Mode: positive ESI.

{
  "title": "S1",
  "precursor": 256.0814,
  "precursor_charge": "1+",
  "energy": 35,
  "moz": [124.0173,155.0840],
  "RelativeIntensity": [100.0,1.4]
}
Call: Ion formula C11H14NO6+; adduct and structure open. A better scan would help confirm this. RT 7.2 min.

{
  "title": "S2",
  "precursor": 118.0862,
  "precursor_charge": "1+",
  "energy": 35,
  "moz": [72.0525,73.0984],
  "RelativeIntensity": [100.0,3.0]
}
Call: Ion formula probably C5H12NO2+. Some main peaks are unassigned, so the spectrum may be mixed. RT 7.3 min.

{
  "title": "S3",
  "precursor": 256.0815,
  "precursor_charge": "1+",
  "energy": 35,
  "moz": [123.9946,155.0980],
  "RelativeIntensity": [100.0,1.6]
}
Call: Ion formula C11H14NO6+; adduct and structure open. A better scan would help confirm this. Some main peaks are unassigned, so the spectrum may be mixed. RT 7.3 min.

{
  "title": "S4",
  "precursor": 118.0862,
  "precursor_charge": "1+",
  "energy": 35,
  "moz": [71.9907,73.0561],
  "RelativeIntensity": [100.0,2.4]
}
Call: Ion formula probably C5H12NO2+. Some main peaks are unassigned, so the spectrum may be mixed. RT 7.3 min.

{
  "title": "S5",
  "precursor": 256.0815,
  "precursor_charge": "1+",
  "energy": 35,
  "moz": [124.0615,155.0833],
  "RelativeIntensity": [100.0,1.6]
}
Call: Ion formula C11H14NO6+; adduct and structure open. A better scan would help confirm this. RT 7.3 min.
Assigned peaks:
- m/z 124.0615 C3H10NO4+ (loss of C8H4O2)

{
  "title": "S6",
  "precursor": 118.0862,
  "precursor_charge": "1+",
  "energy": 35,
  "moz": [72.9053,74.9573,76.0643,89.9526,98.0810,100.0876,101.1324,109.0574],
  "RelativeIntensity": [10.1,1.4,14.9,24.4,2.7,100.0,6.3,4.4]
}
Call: Ion formula probably C5H12NO2+. Some main peaks are unassigned, so the spectrum may be mixed. RT 7.3 min.

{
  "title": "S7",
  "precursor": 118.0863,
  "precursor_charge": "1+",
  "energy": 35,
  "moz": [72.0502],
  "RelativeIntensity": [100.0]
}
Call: Ion formula probably C5H12NO2+. A better scan would help confirm this. Some main peaks are unassigned, so the spectrum may be mixed. RT 7.5 min.

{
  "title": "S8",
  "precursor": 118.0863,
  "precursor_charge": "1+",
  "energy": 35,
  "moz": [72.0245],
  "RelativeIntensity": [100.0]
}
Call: Ion formula probably C5H12NO2+. A better scan would help confirm this. Some main peaks are unassigned, so the spectrum may be mixed. RT 7.5 min.

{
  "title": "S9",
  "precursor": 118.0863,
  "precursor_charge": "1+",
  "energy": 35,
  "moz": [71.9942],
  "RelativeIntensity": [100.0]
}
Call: Ion formula probably C5H12NO2+. A better scan would help confirm this. Some main peaks are unassigned, so the spectrum may be mixed. RT 7.6 min.

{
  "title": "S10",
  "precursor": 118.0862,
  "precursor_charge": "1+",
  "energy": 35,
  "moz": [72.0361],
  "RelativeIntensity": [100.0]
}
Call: Ion formula probably C5H12NO2+. A better scan would help confirm this. Some main peaks are unassigned, so the spectrum may be mixed. RT 7.8 min.

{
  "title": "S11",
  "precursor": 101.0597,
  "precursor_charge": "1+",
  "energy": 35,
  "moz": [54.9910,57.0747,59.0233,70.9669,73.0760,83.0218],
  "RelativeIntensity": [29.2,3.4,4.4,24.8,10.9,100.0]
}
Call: Ion formula probably C5H9O2+. This ion alone may not settle the call. Some main peaks are unassigned, so the spectrum may be mixed. RT 7.8 min.

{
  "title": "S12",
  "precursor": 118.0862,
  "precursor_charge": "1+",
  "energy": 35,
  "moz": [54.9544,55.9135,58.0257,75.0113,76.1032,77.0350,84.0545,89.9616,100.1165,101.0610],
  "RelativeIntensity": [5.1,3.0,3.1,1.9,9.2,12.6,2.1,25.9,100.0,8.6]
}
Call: Ion formula probably C5H12NO2+. A better scan would help confirm this. Some main peaks are unassigned, so the spectrum may be mixed. RT 7.8 min.

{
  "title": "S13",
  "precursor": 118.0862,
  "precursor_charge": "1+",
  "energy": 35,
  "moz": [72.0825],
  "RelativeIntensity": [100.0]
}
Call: Ion formula probably C5H12NO2+. A better scan would help confirm this. RT 7.8 min.

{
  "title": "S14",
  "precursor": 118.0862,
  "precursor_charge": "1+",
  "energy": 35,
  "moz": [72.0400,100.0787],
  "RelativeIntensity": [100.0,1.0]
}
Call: Ion formula probably C5H12NO2+. This ion alone may not settle the call. Some main peaks are unassigned, so the spectrum may be mixed. RT 8.0 min.

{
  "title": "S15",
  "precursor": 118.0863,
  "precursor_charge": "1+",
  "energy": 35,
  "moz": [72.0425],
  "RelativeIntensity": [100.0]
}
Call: Ion formula probably C5H12NO2+. This ion alone may not settle the call. Some main peaks are unassigned, so the spectrum may be mixed. RT 8.0 min.

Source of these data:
Listed for the study as a whole: Physcomitrium patens, blank sample
Instrument: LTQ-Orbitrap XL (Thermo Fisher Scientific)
Sample: strain: Gransden; organism: Physcomitrium patens; treatment: 34S treatment; tissue: gametophore
Title: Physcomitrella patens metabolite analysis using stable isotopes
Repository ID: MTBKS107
